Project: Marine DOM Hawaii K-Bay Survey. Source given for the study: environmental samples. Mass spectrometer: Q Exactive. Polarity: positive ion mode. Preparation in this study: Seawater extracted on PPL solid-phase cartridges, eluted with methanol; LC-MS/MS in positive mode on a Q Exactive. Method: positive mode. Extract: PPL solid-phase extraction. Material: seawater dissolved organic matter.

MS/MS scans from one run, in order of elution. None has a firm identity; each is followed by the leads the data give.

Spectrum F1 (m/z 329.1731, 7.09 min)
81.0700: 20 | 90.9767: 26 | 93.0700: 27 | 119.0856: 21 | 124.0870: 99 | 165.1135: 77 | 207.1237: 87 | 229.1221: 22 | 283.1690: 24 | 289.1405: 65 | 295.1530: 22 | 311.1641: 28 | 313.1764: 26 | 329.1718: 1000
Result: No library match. Formula: undetermined. Small ions: 119.0856 C9H11+, 93.0700 C7H9+, 81.0700 C6H9+.

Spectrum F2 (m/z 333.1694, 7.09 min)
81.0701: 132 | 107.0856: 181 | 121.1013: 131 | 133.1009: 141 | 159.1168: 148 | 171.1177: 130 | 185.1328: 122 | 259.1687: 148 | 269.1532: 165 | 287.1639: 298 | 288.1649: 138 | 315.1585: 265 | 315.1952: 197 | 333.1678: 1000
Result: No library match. Formula: undetermined. Small ions: 171.1177 C13H15+, 159.1168 C12H15+, 133.1009 C10H13+, 121.1013 C9H13+, 107.0856 C8H11+, 81.0701 C6H9+.

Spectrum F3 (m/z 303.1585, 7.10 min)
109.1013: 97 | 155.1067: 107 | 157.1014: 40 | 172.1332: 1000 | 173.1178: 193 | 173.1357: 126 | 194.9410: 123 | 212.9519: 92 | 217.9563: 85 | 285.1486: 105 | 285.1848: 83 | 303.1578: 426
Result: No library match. Formula: undetermined. Small ions: 109.1013 C8H13+.

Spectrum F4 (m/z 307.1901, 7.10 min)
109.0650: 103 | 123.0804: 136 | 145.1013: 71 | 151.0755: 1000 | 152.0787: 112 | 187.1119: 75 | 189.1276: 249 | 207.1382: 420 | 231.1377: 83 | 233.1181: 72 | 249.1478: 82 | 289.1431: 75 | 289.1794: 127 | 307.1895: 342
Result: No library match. Formula: undetermined. Small ions: 145.1013 C11H13+.

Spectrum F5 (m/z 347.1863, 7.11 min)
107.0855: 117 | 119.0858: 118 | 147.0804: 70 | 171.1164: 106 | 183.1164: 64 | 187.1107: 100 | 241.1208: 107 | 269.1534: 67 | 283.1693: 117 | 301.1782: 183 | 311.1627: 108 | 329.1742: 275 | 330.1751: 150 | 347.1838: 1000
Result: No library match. Formula: undetermined. Small ions: 119.0858 C9H11+, 107.0855 C8H11+.

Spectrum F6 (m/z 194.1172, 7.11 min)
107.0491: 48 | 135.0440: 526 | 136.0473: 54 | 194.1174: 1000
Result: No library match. Formula: undetermined.

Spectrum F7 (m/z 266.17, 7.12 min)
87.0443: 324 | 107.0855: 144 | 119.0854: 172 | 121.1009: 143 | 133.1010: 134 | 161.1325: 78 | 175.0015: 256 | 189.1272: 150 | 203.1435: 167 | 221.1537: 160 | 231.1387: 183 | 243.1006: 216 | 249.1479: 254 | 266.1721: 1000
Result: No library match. Formula: undetermined. Small ions: 161.1325 C12H17+, 133.1010 C10H13+, 121.1009 C9H13+, 119.0854 C9H11+, 107.0855 C8H11+, 87.0443 C4H7O2+.

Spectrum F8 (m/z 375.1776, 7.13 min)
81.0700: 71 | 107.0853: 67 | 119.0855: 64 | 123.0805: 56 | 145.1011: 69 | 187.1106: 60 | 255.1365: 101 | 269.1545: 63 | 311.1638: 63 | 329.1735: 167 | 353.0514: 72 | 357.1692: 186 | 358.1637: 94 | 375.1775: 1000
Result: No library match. Formula: undetermined. Small ions: 145.1011 C11H13+, 119.0855 C9H11+, 107.0853 C8H11+, 81.0700 C6H9+.

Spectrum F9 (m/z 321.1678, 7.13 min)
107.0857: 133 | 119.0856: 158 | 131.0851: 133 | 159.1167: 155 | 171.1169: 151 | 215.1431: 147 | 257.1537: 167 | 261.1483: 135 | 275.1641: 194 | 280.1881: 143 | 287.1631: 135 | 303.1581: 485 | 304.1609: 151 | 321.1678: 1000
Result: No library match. Formula: undetermined. Small ions: 171.1169 C13H15+, 159.1167 C12H15+, 131.0851 C10H11+, 119.0856 C9H11+, 107.0857 C8H11+.

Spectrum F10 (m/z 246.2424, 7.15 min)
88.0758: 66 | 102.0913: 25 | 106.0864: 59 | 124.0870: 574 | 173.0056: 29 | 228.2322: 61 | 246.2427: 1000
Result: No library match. Formula: undetermined. Small ions: 106.0864 C4H12NO2+, 88.0758 C4H10NO+.

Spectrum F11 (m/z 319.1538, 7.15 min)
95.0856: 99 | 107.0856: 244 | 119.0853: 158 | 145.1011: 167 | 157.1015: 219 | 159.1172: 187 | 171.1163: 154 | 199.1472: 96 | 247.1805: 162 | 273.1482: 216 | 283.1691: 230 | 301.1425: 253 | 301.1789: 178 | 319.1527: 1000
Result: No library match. Formula: undetermined. Small ions: 159.1172 C12H15+, 157.1015 C12H13+, 145.1011 C11H13+, 119.0853 C9H11+, 107.0856 C8H11+, 95.0856 C7H11+.

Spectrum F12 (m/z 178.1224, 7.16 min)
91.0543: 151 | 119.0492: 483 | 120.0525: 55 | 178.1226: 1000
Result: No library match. Formula: undetermined. Small ions: 91.0543 C7H7+. Commonly read as 91.0543 (benzyl or tropylium), though other structures fit.

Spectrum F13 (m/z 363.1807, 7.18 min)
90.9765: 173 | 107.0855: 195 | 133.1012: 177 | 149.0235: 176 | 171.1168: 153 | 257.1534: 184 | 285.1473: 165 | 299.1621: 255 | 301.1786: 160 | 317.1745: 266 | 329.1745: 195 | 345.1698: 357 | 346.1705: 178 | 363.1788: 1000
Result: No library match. Formula: undetermined. Small ions: 171.1168 C13H15+, 133.1012 C10H13+, 107.0855 C8H11+.

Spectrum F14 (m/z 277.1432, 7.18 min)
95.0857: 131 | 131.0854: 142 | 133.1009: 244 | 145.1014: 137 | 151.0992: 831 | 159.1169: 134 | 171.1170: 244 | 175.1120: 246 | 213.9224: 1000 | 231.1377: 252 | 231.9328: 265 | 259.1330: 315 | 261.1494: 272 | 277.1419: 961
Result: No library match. Formula: undetermined. Small ions: 171.1170 C13H15+, 159.1169 C12H15+, 145.1014 C11H13+, 133.1009 C10H13+, 131.0854 C10H11+, 95.0857 C7H11+.

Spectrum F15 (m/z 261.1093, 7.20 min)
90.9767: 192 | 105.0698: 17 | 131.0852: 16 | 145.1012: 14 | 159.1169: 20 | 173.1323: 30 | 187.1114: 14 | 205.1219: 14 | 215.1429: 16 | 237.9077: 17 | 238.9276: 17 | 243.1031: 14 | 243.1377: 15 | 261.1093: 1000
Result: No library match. Formula: undetermined. Small ions: 159.1169 C12H15+, 145.1012 C11H13+, 131.0852 C10H11+, 105.0698 C8H9+.
